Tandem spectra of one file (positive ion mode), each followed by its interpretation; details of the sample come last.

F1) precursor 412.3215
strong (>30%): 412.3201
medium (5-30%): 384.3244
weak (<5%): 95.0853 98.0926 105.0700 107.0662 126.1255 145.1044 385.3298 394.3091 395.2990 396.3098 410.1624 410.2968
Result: Losses from the precursor: H2O to 394.3091, CO to 384.3244. The ion is C27H42NO2+. This scan alone may not settle the call. Retention 797 s.

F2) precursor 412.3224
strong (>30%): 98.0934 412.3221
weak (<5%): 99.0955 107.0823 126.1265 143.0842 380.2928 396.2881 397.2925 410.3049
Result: The ion is C27H42NO2+. Retention 669 s.

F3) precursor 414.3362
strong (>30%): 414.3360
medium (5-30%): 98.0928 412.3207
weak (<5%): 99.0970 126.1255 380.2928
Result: The ion is C27H44NO2+. Retention 652 s.

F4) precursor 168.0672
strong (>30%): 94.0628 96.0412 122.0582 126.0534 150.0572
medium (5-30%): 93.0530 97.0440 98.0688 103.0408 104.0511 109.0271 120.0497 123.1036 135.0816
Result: Tentative composition C8H10NO3+. Retention 727 s.

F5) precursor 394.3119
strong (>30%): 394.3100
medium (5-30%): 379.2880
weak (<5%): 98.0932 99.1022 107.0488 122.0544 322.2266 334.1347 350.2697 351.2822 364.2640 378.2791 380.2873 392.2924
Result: Tentative composition C27H40NO+. This scan alone may not settle the call. Retention 715 s.
Possible structures for C27H39NO [M+H]+ (probability): 11% CC1CCC2C(C)C3C(CC4C5CCC6=CC(=O)C=CC6(C)C5CCC43C)N2C1 (in silico); 89% other

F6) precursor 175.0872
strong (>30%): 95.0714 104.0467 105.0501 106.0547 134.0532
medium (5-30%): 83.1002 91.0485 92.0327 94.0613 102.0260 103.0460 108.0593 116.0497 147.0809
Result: Fragments with one fitting formula: 116.0497 C8H6N+. No formula scored well. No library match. Retention 645 s.

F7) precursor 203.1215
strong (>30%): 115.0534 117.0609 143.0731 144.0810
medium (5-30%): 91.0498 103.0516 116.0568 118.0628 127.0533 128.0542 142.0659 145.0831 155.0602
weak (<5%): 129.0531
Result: No formula scored well. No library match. Retention 631 s.

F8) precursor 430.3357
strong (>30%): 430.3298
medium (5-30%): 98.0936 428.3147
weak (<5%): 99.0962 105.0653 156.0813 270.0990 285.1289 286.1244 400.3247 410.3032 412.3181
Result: Tentative composition C27H44NO3+. Retention 666 s.

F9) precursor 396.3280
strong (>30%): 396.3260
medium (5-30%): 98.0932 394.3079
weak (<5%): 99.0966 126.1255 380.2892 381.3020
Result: The ion is C27H42NO+. Retention 761 s.

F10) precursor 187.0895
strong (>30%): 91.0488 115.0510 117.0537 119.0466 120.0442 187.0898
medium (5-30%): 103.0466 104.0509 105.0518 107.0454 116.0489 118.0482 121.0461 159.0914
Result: No formula scored well. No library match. Retention 623 s.

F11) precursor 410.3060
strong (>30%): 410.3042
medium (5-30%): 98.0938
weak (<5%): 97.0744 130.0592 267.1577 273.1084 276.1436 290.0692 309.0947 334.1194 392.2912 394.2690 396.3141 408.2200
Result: Losses from the precursor: H2O to 392.2912. Tentative composition C27H40NO2+. This scan alone may not settle the call. Retention 779 s.

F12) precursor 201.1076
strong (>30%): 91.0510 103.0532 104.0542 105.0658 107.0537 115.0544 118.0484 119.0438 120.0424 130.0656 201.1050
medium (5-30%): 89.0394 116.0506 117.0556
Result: No formula scored well. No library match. Retention 714 s.

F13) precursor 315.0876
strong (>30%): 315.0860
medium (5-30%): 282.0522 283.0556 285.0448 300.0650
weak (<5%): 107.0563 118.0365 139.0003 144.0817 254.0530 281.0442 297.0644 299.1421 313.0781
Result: C17H15O6+; most likely C17H14O6 as [M+H]+. No structure assigned. Retention 810 s.

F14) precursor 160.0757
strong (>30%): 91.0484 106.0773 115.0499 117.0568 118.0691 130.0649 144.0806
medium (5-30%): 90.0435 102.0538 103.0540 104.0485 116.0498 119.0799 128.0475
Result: Losses from the precursor: CH2O to 130.0649. C10H10NO+; most likely C10H9NO as [M+H]+. No structure assigned. Retention 632 s.

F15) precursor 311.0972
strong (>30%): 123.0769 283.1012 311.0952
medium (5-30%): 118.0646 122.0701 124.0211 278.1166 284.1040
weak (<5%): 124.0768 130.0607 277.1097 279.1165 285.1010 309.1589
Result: Losses from the precursor: CO to 283.1012. Fragments with one fitting formula: 118.0646 C8H8N+. No formula scored well. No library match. Retention 708 s.

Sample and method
Organism: Bacteria (unidentified marine isolate)
MS platform: micrOTOF-Q II
Preparation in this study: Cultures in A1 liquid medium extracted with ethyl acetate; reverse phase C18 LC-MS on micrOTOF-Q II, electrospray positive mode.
Sample metadata: material: bacterial culture extract; method: C18 reverse phase, ESI positive, micrOTOF-Q II; medium: A1 liquid medium; extract: ethyl acetate; insecticidal activity class: C
Project: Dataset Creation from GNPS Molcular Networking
Keywords: Marine, Bacteria
Accession: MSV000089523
